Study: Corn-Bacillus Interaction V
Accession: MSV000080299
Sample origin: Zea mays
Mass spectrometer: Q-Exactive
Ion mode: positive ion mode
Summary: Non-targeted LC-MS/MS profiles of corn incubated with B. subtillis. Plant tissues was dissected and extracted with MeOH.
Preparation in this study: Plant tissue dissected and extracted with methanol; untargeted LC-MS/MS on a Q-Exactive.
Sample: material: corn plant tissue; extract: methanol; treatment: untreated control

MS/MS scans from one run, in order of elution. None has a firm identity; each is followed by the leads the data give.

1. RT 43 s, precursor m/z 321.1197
• mass=76.0223, height=6
• mass=81.0337, height=53 C5H5O+
• mass=84.0445, height=16
• mass=85.0286, height=51 C4H5O2+
• mass=87.0079, height=14 C3H3O3+
• mass=90.0552, height=10
• mass=97.0285, height=50 C5H5O2+
• mass=99.0442, height=43 C5H7O2+
• mass=101.0598, height=80 C5H9O2+
• mass=102.0641, height=7
• mass=105.0196, height=6
• mass=109.0285, height=55 C6H5O2+
• mass=111.0452, height=7 C6H7O2+
• mass=116.0720, height=9
• mass=127.0391, height=100 C6H7O3+
• mass=128.0439, height=7
• mass=130.0515, height=6
• mass=141.0563, height=7
• mass=143.0705, height=11 C7H11O3+
• mass=144.0657, height=9
• mass=145.0510, height=7
• mass=181.0890, height=7
• mass=185.0445, height=7 C8H9O5+
• mass=193.0672, height=7
• mass=199.0967, height=10 C10H15O4+
• mass=213.0431, height=8
• mass=231.0492, height=19 C9H11O7+ (loss of C4H10O2)
• mass=303.1107, height=5
ID: Likely formula C13H20O9 ([M+H]+, ion C13H21O9+). (p = 0.79)

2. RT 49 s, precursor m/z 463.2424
• mass=84.0451, height=9 C4H6NO+
• mass=86.0972, height=11 C5H12N+
• mass=126.0485, height=5
• mass=126.0566, height=35
• mass=127.0400, height=5 C6H7O3+
• mass=140.0684, height=100 C5H8N4O+•
• mass=147.0771, height=41 C5H11N2O3+
• mass=164.0357, height=7
• mass=183.1157, height=6 C14H15+
• mass=204.0888, height=7
• mass=208.0636, height=28 C13H8N2O+•
• mass=208.2560, height=6
• mass=215.1420, height=6
• mass=243.1382, height=7 C16H19O2+
• mass=260.1646, height=24 C16H22NO2+
• mass=282.0650, height=9
ID: Ion formula probably C19H35N4O9+. (p = 0.59)

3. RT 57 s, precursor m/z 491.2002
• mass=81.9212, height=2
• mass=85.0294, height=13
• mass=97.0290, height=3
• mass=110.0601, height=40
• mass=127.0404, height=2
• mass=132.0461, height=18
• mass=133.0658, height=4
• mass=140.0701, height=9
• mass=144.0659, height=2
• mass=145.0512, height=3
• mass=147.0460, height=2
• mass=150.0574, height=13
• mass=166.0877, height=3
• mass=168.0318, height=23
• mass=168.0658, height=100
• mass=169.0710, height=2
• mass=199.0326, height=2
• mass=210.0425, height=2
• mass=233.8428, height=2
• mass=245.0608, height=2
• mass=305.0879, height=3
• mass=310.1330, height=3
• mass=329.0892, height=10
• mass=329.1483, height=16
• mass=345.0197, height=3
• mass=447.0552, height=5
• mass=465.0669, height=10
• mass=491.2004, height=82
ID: Neutral losses: C6H10O5 to 329.1483. Fragments with one fitting formula: 85.0294 C4H5O2+. Formula: undetermined. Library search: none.
